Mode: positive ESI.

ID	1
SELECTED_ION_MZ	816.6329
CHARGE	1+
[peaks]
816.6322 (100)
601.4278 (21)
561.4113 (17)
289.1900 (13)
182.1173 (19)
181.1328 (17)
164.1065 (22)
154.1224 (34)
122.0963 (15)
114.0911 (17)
Low-mass fragments fit 154.1224 C9H16NO+, 122.0963 C8H12N+, 114.0911 C6H12NO+. Eluted at 346 s.

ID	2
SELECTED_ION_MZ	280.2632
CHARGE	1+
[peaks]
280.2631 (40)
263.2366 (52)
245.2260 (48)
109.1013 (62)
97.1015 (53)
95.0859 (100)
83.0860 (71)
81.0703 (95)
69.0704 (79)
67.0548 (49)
A weak lead: FA 18:2 amide, C18H33NO, [M+H]+. Estimated probability 0.66. Eluted at 349 s.
Annotated peaks: 67.0548 C5H7+; 69.0704 C5H9+; 81.0703 C6H9+; 83.0860 C6H11+; 95.0859 C7H11+; 97.1015 C7H13+; 109.1013 C8H13+; 245.2260 C18H29+ loss of H2O + NH3; 263.2366 C18H31O+ loss of NH3; 280.2631 C18H34NO+ precursor

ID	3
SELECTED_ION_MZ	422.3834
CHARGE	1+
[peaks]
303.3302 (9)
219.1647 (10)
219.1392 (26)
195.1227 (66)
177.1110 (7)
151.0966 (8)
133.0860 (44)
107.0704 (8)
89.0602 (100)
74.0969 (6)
Likely formula C23H48O5 ([M+NH4]+, ion C23H52NO5+). Estimated probability 0.90. Eluted at 350 s.
Structure candidates for C23H48O5 [M+NH4]+, most likely first: 2-[2-[2-(2-pentadecoxyethoxy)ethoxy]ethoxy]ethanol, CCCCCCCCCCCCCCCOCCOCCOCCOCCO (0.48); something else (0.52)
Annotated peaks: 107.0704 C4H11O3+; 151.0966 C6H15O4+; 195.1227 C8H19O5+

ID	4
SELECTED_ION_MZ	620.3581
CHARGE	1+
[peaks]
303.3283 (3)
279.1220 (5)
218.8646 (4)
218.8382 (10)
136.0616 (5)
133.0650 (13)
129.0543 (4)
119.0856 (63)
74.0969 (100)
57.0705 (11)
Low-mass fragments fit 119.0856 C9H11+, 74.0969 C4H12N+. Formula candidates: C37H50NO7+, score 0.48. Eluted at 351 s.

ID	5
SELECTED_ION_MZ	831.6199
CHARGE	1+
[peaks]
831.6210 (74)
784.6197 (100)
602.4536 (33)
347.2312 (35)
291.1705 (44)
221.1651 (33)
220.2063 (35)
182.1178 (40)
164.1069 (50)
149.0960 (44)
Low-mass fragments fit 164.1069 C10H14NO+, 149.0960 C10H13O+. Eluted at 353 s.

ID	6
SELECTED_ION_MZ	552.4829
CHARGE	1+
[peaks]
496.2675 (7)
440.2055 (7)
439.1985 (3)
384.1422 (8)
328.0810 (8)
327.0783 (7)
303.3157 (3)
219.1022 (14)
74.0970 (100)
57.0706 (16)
Tentative composition C30H66NO7+. The call may need more than this one scan. Estimated probability 0.73. Eluted at 357 s.
Annotated peaks: 57.0706 C4H9+

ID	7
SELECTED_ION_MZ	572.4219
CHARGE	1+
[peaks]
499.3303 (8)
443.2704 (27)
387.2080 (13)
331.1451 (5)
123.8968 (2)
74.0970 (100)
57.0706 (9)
Low-mass fragments fit 74.0970 C4H12N+. Formula candidates: C35H59NO3P+, score 0.15. Eluted at 385 s.

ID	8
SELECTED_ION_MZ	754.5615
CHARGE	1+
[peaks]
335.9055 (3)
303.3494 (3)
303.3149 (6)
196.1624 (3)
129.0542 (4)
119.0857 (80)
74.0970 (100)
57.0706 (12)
Formula candidates: C46H76NO7+, score 0.67. Top candidate: [M+H]+ of C46H75NO7. If C46H76NO7+: peaks explained: 119.0857 C9H11+, 74.0970 C4H12N+, 57.0706 C4H9+. Eluted at 416 s.

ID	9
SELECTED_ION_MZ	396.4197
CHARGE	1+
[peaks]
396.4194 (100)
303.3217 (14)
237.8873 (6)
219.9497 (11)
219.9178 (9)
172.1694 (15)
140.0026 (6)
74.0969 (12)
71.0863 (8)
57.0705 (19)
Tentative composition C26H54NO+. Eluted at 423 s.

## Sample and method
Acquired on: Q Exactive HF
Run type: medium control
Dataset: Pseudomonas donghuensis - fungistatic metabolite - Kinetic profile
